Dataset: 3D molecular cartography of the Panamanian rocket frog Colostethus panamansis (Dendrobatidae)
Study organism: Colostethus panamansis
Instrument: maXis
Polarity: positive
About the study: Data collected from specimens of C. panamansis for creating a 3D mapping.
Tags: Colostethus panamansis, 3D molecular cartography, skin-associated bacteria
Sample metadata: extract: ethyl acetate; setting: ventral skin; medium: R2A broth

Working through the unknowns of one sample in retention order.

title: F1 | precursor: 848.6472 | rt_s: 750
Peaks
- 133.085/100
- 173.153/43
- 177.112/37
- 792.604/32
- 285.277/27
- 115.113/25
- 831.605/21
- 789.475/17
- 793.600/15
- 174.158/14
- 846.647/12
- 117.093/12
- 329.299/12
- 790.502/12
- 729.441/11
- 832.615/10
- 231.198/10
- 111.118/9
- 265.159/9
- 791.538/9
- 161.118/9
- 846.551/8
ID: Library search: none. Formula: undetermined. Fragments with one fitting formula: 117.093 C6H13O2+, 111.118 C8H15+.

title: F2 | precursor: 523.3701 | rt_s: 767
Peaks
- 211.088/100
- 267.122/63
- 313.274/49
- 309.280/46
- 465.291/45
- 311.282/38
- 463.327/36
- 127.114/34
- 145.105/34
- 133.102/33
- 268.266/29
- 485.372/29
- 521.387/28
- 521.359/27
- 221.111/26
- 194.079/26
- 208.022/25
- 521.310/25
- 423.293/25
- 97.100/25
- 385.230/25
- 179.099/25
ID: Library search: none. Formula: undetermined. Fragments with one fitting formula: 97.100 C7H13+.

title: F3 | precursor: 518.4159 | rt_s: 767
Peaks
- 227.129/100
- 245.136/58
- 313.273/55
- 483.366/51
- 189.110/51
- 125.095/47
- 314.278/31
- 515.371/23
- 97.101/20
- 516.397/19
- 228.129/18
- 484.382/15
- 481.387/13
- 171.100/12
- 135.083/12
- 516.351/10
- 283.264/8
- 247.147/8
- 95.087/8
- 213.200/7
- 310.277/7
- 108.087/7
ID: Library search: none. Ranked ion formulas (unconfirmed): C27H56N3O6+ (81% of fragment height). Fragments with one fitting formula: 97.101 C7H13+, 95.087 C7H11+.

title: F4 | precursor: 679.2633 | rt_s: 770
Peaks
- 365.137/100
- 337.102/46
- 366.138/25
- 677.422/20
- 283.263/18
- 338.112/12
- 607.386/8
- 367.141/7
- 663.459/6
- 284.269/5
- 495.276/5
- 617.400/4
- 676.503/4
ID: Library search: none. Ranked ion formulas (unconfirmed): C33H43O15+ (61% of fragment height).

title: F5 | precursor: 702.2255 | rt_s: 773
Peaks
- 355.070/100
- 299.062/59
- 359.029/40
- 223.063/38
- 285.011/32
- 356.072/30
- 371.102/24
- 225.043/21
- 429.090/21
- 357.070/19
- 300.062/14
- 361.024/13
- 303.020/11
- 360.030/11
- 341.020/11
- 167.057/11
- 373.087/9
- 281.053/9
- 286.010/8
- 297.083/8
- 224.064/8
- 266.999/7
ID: Likely siloxane background ion.

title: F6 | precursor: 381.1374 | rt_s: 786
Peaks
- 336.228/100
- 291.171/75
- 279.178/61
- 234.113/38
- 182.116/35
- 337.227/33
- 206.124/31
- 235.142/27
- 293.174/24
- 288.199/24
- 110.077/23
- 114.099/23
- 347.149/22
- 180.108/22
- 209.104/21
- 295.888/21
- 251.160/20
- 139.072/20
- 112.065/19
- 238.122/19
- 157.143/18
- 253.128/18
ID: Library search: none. Formula: undetermined. Precursor loses H2S to 347.149. Fragments with one fitting formula: 157.143 C7H17N4+.

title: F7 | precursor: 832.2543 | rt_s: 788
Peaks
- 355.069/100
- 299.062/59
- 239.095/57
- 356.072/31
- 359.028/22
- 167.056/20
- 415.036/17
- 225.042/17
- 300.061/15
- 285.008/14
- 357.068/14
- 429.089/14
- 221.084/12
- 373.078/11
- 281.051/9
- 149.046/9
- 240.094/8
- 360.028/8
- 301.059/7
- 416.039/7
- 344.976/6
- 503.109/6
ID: Likely siloxane background ion.

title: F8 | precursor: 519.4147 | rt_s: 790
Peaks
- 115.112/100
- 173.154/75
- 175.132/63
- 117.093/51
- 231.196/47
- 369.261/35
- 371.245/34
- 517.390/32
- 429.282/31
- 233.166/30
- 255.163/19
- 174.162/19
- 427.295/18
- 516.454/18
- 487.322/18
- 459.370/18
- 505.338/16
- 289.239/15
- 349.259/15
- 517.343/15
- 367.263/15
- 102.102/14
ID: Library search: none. Ranked ion formulas (unconfirmed): C31H55N2O4+ (54% of fragment height). Fragments with one fitting formula: 174.162 C8H20N3O+, 102.102 C4H12N3+.
